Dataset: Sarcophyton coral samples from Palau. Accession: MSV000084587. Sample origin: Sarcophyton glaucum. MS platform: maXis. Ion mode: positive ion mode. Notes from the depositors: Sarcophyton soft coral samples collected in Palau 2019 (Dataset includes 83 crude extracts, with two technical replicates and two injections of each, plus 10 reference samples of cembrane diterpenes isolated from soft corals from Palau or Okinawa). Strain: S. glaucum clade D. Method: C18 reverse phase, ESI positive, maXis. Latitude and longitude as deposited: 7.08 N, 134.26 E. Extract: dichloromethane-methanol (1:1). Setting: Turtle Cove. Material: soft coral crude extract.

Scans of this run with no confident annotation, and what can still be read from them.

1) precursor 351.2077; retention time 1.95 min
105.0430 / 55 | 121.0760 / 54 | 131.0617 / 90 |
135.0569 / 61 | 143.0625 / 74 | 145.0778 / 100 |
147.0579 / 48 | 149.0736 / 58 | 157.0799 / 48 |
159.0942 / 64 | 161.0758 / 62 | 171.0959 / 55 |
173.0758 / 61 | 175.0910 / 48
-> No formula scored well. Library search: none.

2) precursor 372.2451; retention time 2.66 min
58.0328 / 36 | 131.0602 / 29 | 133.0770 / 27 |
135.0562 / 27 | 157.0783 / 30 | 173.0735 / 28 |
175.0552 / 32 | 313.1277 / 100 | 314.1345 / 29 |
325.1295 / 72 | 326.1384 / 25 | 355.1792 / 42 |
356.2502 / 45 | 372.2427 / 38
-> No formula scored well. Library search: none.

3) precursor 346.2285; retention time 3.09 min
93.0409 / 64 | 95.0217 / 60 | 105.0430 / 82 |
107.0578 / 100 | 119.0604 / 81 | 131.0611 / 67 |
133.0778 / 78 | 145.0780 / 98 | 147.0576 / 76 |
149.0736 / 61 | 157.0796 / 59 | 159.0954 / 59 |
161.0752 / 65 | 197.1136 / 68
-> Fragments with one fitting formula: 119.0604 C7H7N2+. No formula scored well. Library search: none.

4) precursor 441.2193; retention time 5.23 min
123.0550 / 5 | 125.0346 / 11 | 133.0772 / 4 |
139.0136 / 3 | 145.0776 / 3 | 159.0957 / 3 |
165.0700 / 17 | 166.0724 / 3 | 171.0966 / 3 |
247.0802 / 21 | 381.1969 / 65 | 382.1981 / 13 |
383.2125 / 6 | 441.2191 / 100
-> Mass differences fit C2H4O2 to 381.1969. Fragments with one fitting formula: 125.0346 C5H5N2O2+, 123.0550 C6H7N2O+. No formula scored well. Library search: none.

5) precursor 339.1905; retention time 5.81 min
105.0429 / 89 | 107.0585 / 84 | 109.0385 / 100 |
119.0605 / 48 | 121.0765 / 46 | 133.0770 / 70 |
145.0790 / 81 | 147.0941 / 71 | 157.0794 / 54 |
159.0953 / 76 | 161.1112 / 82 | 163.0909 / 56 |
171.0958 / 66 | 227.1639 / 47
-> Fragments with one fitting formula: 119.0605 C7H7N2+. No formula scored well. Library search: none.

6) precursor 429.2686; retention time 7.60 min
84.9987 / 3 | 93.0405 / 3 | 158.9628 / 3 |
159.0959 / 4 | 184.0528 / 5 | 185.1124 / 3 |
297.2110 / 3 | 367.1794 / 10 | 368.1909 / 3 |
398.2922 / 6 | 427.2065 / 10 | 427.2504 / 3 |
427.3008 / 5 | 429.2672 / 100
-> No formula scored well. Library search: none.

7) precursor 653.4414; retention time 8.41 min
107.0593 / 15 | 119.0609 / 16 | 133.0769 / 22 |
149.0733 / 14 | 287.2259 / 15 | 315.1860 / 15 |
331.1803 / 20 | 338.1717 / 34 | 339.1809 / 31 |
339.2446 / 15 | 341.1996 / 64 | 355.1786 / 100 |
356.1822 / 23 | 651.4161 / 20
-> Fragments with one fitting formula: 119.0609 C7H7N2+. No formula scored well. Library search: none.

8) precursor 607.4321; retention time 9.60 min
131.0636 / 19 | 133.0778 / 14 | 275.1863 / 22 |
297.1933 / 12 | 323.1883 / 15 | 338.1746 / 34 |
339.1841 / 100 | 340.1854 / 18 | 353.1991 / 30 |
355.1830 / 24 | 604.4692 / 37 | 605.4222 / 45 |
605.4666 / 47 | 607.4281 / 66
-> No formula scored well. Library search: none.

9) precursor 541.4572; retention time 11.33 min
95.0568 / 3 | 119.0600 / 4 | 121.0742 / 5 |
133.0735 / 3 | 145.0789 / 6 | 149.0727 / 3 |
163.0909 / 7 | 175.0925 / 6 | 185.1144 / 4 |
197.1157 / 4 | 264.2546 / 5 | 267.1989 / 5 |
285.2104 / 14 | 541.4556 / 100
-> Fragments with one fitting formula: 119.0600 C7H7N2+. No formula scored well. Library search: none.

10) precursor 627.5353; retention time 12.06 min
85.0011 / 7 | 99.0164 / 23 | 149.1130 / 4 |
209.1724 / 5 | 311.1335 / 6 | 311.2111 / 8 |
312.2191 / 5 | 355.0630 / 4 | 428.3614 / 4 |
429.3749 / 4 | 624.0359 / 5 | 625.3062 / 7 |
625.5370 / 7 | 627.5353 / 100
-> No formula scored well. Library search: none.
